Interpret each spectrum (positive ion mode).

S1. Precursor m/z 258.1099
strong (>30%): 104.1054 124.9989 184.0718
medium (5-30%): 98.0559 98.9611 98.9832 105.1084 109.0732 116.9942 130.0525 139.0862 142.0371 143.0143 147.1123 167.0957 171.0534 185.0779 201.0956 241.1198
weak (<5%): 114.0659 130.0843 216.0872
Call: The ion is C8H21NO6P+. A better scan would help confirm this. (p = 0.94). It comes off at 0.3 min.
Assigned peaks: 98.9832: H4O4P+ | 124.9989: C2H6O4P+ | 184.0718: C5H15NO4P+

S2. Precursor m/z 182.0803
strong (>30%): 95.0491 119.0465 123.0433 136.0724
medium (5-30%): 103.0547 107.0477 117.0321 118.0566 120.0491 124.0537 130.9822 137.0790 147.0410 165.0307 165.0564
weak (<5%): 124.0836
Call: The ion is C9H12NO3+. A better scan would help confirm this. It comes off at 0.4 min.

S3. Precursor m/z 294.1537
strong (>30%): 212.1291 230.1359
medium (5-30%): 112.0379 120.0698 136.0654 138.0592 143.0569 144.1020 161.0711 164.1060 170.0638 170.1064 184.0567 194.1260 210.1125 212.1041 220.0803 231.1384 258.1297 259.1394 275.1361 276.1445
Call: Ion C12H24NO7+, likely [M+H]+ of C12H23NO7; structure open. It comes off at 0.4 min.

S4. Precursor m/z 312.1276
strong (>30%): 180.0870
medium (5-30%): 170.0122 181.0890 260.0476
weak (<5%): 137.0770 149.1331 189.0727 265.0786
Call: Likely N2,N2-Dimethylguanosine, CN(C)c1nc2c(ncn2C2OC(CO)C(O)C2O)c(=O)[nH]1 (C12H17N5O5, [M+H]+). Likely class: Purine nucleosides. (p = 0.84). It comes off at 0.8 min.
Chance of each structure for C12H17N5O5 [M+H]+: N2,N2-Dimethylguanosine, CN(C)c1nc2c(ncn2C2OC(CO)C(O)C2O)c(=O)[nH]1, p=84% | not listed, p=16%

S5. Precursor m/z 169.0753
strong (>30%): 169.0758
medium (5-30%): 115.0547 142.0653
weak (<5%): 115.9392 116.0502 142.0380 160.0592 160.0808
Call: Ion C11H9N2+, likely [M+H]+ of C11H8N2; structure open. A better scan would help confirm this. (p = 0.92). It comes off at 2.6 min.
Chance of each structure for C11H8N2 [M+H]+: Norharman, c1ccc2c(c1)[nH]c1cnccc12, p=35% | Carboline, c1ccc2c(c1)[nH]c1ncccc12, p=6% | not listed, p=59%
Assigned peaks: 115.0547: C9H7+ | 116.0502: C8H6N+ | 142.0653: C10H8N+ | 169.0758: precursor

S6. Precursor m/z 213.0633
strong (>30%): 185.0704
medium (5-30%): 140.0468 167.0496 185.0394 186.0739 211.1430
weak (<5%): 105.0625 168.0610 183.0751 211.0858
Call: Tentative composition C10H10N2NaO2+. Another ion of the same compound would help confirm this. It comes off at 2.6 min.

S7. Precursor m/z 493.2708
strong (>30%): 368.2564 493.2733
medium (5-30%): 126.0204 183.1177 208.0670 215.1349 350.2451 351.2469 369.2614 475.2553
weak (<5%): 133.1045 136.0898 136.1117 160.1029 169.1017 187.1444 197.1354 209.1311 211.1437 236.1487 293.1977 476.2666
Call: Formula candidates: C26H41N2O5S+, score 0.13. It comes off at 3.5 min.

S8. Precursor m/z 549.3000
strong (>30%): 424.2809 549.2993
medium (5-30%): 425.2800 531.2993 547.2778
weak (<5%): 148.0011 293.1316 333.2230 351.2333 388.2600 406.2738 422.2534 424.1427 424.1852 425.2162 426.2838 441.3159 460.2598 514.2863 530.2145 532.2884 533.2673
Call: Ion C24H42N6NaO7+, likely [M+Na]+ of C24H42N6O7; structure open. Another ion of the same compound would help confirm this. (p = 0.83). It comes off at 3.5 min.
Assigned peaks: 148.0011: C5H3NNaO3+ | 351.2333: C13H31N6O5+ | 388.2600: C22H34N3O3+ | 424.2809: C22H38N3O5+ | 533.2673: C23H38N6NaO7+ | 549.2993: precursor

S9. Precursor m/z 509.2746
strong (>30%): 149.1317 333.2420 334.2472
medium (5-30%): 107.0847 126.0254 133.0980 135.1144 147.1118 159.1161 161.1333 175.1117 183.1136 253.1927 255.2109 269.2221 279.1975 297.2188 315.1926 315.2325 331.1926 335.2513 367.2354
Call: Tentative composition C27H41O9+. (p = 0.87). It comes off at 3.6 min.
Assigned peaks: 107.0847: C8H11+ | 149.1317: C11H17+ | 159.1161: C12H15+ | 161.1333: C12H17+ | 175.1117: C12H15O+ | 255.2109: C19H27+ | 297.2188: C21H29O+ | 315.1926: C20H27O3+ | 315.2325: C21H31O2+ | 333.2420: C21H33O3+

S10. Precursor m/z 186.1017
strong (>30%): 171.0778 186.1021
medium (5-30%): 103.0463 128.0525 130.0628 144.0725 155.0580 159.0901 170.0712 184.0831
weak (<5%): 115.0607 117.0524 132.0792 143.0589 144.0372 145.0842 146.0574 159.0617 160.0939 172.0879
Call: Tentative composition C11H12N3+. Another ion of the same compound would help confirm this. (p = 0.58). It comes off at 3.7 min.
Assigned peaks: 170.0712: C10H8N3+ | 171.0778: C10H9N3+• | 172.0879: C10H10N3+ | 186.1021: precursor

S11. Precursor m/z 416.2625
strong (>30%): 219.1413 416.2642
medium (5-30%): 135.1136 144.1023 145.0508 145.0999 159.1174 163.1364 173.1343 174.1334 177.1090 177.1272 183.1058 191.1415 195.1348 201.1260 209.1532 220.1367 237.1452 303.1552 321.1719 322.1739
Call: Tentative composition C21H38NO7+. (p = 0.65). It comes off at 3.9 min.
Assigned peaks: 144.1023: C7H14NO2+ | 145.0508: C9H7NO+• | 145.0999: C11H13+ | 159.1174: C12H15+ | 163.1364: C11H17N+• | 177.1272: C12H17O+ | 191.1415: C13H19O+ | 201.1260: C14H17O+ | 209.1532: C13H21O2+ | 416.2642: precursor

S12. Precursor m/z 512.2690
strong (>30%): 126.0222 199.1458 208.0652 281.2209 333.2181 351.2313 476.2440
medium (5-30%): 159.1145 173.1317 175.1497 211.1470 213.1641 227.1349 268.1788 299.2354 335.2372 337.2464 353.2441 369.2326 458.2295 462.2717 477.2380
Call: Tentative composition C26H42NO7S+. Likely class: Steroids and steroid derivatives. (p = 0.56). It comes off at 3.9 min.
Assigned peaks: 126.0222: C2H8NO3S+ | 173.1317: C13H17+ | 211.1470: C16H19+ | 213.1641: C16H21+ | 299.2354: C21H31O+ | 335.2372: C24H31O+ | 351.2313: C24H31O2+ | 458.2295: C23H38O7S+• | 476.2440: C26H38NO5S+

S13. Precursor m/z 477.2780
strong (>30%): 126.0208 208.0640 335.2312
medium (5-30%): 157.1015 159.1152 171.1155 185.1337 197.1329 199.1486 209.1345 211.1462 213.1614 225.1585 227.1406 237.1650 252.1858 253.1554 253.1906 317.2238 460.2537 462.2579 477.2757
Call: Losses from the precursor: NH3 to 460.2537. Fragments with one fitting formula: 157.1015 C12H13+. It comes off at 3.9 min.

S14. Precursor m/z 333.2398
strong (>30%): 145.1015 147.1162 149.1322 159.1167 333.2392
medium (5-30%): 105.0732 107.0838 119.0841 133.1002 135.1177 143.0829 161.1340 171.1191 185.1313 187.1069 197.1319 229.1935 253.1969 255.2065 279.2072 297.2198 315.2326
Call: Ion C21H33O3+, likely [M+H]+ of C21H32O3; structure open. It comes off at 3.9 min.

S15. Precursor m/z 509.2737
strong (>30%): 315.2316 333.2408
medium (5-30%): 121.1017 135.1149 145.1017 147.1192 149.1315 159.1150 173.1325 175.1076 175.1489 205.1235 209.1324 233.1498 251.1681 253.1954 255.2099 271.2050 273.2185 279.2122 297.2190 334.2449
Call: Tentative composition C27H41O9+. A better scan would help confirm this. (p = 0.75). It comes off at 4.0 min.
Assigned peaks: 121.1017: C9H13+ | 145.1017: C11H13+ | 149.1315: C11H17+ | 173.1325: C13H17+ | 175.1489: C13H19+ | 205.1235: C13H17O2+ | 209.1324: C16H17+ | 253.1954: C19H25+ | 255.2099: C19H27+ | 271.2050: C19H27O+ | 279.2122: C21H27+ | 297.2190: C21H29O+ | 315.2316: C21H31O2+ | 333.2408: C21H33O3+

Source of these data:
Source given for the study: animalia
Mass spectrometer: maXis
Preparation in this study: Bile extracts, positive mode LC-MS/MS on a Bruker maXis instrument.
Method: positive mode LC-MS/MS, maXis
Material: bile
Study: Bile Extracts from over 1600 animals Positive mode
